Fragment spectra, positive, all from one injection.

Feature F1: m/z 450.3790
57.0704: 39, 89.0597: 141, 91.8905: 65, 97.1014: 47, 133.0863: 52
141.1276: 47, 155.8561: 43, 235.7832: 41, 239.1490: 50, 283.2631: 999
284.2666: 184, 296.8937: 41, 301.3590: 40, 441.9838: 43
The ion is C24H52NO6+. Some main peaks are unassigned, so the spectrum may be mixed. RT = 7.0 min

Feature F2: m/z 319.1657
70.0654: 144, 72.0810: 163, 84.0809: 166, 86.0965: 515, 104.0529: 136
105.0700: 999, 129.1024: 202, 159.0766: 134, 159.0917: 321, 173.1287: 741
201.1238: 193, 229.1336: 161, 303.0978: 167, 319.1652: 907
Formula candidates: C17H23N2O4+, score 0.28. Fragments with one fitting formula: 173.1287 C8H17N2O2+, 159.0917 C10H11N2+, 159.0766 C6H11N2O3+, 129.1024 C6H13N2O+, 105.0700 C8H9+, 86.0965 C5H12N+, 84.0809 C5H10N+, 72.0810 C4H10N+, 70.0654 C4H8N+. RT = 0.8 min

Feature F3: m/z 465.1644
70.0654: 503 C4H8N+, 72.0810: 306 C4H10N+, 84.0444: 303 C4H6NO+, 84.0809: 495 C5H10N+, 86.0965: 739 C5H12N+
110.0715: 347 C5H8N3+, 127.0868: 999 C6H11N2O+, 129.1025: 362 C6H13N2O+, 133.0610: 999 C4H9N2O3+, 134.0451: 373 C4H8NO4+
175.0902: 563 C7H15N2OS+, 185.1286: 315 C9H17N2O2+, 221.1283: 322 C12H17N2O2+, 245.0769: 706 C9H13N2O6+
C17H29N4O9S+; most likely C17H28N4O9S as [M+H]+. No structure assigned. Class: Polypeptides. This scan alone may not settle the call. RT = 0.4 min.
Ranked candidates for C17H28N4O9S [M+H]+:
  CSCCC(NC(=O)C(C)N)C(=O)NC(CCC(=O)O)C(=O)NC(CC(=O)O)C(=O)O (in silico) (0.16)
  something else (0.84)

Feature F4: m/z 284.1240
70.0654: 999 C4H8N+, 84.0809: 198 C5H10N+, 86.0965: 138 C5H12N+, 110.0714: 130 C5H8N3+, 112.0870: 187 C5H10N3+
134.0968: 181 C9H12N+, 152.0568: 670, 153.0408: 600, 162.0913: 120 C10H12NO+, 169.1337: 97 C9H17N2O+
202.0981: 125 C11H12N3O+ (loss of CH6O4), 248.1031: 199 C12H14N3O3+ (loss of 2 H2O), 265.1296: 323, 284.1241: 747 C12H18N3O5+ precursor
Best ion formula, uncertain: C12H18N3O5+. RT = 0.4 min

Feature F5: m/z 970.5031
70.0655: 999 C4H8N+, 72.0811: 378 C4H10N+, 86.0965: 551 C5H12N+, 87.0552: 93 C3H7N2O+, 91.8879: 130
91.8907: 92, 125.0712: 195 C6H9N2O+, 155.0811: 86 C7H11N2O2+, 159.0917: 173 C10H11N2+, 185.1651: 222 C10H21N2O+
213.1597: 126 C11H21N2O2+, 256.1444: 179 C15H18N3O+, 284.1396: 169 C16H18N3O2+, 399.1664: 96
C45H68N11O13+; most likely C45H67N11O13 as [M+H]+. No structure assigned. RT = 3.1 min

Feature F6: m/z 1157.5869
70.0654: 999 C4H8N+, 86.0966: 91 C5H12N+, 91.8879: 69, 91.8907: 75, 120.0811: 166 C8H10N+
136.0761: 70 C8H10NO+, 141.1029: 135 C7H13N2O+, 157.0973: 83 C7H13N2O2+, 167.0822: 111 C8H11N2O2+, 169.0974: 89 C8H13N2O2+
185.0928: 96 C8H13N2O3+, 207.1134: 91 C11H15N2O2+, 212.1034: 210 C9H14N3O3+, 229.1546: 509 C11H21N2O3+
Best ion formula, uncertain: C53H81N12O17+. RT = 3.1 min

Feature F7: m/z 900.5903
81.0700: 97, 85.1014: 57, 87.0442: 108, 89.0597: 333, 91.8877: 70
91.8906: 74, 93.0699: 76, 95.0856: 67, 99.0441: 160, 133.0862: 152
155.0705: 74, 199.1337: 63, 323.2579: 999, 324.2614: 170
Fragments with one fitting formula: 155.0705 C8H11O3+, 133.0862 C6H13O3+, 99.0441 C5H7O2+, 95.0856 C7H11+, 93.0699 C7H9+, 89.0597 C4H9O2+, 87.0442 C4H7O2+, 85.1014 C6H13+, 81.0700 C6H9+. RT = 4.5 min

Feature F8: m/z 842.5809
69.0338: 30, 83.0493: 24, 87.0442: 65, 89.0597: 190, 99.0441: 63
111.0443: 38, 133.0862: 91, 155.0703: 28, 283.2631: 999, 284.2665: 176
Fragments with one fitting formula: 133.0862 C6H13O3+, 99.0441 C5H7O2+, 89.0597 C4H9O2+, 87.0442 C4H7O2+. RT = 6.7 min

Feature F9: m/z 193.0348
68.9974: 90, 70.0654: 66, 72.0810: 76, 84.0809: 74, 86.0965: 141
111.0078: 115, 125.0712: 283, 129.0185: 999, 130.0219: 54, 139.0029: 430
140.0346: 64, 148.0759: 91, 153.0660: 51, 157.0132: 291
Neutral losses: 2 H2O to 157.0132, 3 H2O to 139.0029, CH2O2 + H2O to 129.0185. Fragments with one fitting formula: 140.0346 C6H6NO3+, 129.0185 C5H5O4+. RT = 0.3 min

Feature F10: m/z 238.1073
86.0965: 35, 89.0597: 999 C4H9O2+, 112.0759: 89 C6H10NO+, 120.0810: 781 C8H10N+, 121.0843: 107
127.0391: 45 C6H7O3+, 132.0810: 211 C9H10N+, 133.0862: 360 C6H13O3+, 166.0863: 840 C9H12NO2+ (loss of C3H4O2), 167.0897: 145
191.1180: 41, 192.1022: 530 C11H14NO2+ (loss of CH2O2), 193.1056: 71, 193.1341: 34
Tentatively 3-hydroxypropionyl phenylalanine, O=C(CCO)NC(Cc1ccccc1)C(=O)O or a related isomer (C12H15NO4, [M+H]+). RT = 0.9 min.
Ranked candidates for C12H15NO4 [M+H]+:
  N-lactoyl-phenylalanine, CC(O)C(=O)NC(Cc1ccccc1)C(=O)O (0.25)
  2-[(2-methoxyacetyl)amino]-3-phenylpropanoic acid, COCC(=O)NC(Cc1ccccc1)C(=O)O (0.11)
  3-hydroxypropionyl phenylalanine, O=C(CCO)NC(Cc1ccccc1)C(=O)O (0.03)
  something else (0.61)

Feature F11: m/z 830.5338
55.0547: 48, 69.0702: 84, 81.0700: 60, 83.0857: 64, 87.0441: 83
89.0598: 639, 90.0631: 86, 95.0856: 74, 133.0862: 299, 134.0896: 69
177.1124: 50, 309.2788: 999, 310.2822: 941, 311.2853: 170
Fragments with one fitting formula: 133.0862 C6H13O3+, 95.0856 C7H11+, 89.0598 C4H9O2+, 87.0441 C4H7O2+, 83.0857 C6H11+, 81.0700 C6H9+, 69.0702 C5H9+. RT = 6.8 min

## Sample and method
Species: Lactobacillus gasseri
MS platform: Q Exactive
Study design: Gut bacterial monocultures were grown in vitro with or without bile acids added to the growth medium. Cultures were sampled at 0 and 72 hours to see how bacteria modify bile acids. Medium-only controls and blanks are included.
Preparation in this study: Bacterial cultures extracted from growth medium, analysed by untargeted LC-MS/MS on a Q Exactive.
This injection: strain: G000014425 | Lactobacillus gasseri MV-22
Dataset: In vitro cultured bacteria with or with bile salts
